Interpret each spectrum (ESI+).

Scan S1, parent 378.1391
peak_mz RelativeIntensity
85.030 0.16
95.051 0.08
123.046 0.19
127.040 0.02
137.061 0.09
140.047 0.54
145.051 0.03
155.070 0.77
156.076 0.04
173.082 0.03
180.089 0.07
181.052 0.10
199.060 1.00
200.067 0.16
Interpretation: [M+NH4]+ of C15H20O10; a weak lead is COc1cc(C(=O)OC2OC(CO)C(O)C(O)C2O)cc(O)c1OC or something close to it. Another ion of the same compound would help confirm this. Retention 42 s.

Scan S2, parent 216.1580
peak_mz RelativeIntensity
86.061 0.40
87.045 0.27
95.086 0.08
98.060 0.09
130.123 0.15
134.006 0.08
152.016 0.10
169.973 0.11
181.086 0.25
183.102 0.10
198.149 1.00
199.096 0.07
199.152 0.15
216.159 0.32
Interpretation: Neutral losses: H2O to 198.149. Fragments with one fitting formula: 130.123 C7H16NO+, 98.060 C5H8NO+, 95.086 C7H11+, 87.045 C4H7O2+, 86.061 C4H8NO+. Retention 111 s.

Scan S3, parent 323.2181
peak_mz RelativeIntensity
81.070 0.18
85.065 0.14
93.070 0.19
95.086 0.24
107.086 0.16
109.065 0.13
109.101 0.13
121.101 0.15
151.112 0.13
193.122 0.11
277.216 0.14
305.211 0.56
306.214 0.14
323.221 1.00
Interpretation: Fragments with one fitting formula: 109.101 C8H13+, 109.065 C7H9O+, 107.086 C8H11+, 95.086 C7H11+, 93.070 C7H9+, 85.065 C5H9O+, 81.070 C6H9+. Retention 290 s.

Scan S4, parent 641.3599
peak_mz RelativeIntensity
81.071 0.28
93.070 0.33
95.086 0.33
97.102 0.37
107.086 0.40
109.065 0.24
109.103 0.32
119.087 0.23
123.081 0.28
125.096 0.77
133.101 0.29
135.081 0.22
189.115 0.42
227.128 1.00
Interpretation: Fragments with one fitting formula: 109.065 C7H9O+, 107.086 C8H11+, 97.102 C7H13+, 95.086 C7H11+, 93.070 C7H9+. Retention 296 s.

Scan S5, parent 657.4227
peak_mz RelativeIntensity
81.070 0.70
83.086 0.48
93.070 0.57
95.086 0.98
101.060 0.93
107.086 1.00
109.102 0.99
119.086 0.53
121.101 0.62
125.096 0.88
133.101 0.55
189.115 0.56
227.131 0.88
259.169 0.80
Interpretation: Fragments with one fitting formula: 119.086 C9H11+, 109.102 C8H13+, 107.086 C8H11+, 101.060 C5H9O2+, 95.086 C7H11+, 93.070 C7H9+, 83.086 C6H11+, 81.070 C6H9+. Retention 311 s.

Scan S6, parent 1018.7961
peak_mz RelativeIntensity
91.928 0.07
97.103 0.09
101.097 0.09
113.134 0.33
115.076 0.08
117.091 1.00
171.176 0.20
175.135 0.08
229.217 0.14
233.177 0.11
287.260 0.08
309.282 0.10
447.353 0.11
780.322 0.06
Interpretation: Ion formula probably C53H112NO16+. A better scan would help confirm this. Retention 410 s.

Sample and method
Listed for the study as a whole: Homo sapiens, environmental samples
MS platform: Orbitrap (Q-Exactive)
Study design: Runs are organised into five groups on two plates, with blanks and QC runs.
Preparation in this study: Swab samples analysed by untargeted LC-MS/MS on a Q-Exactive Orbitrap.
Material: swab
Repository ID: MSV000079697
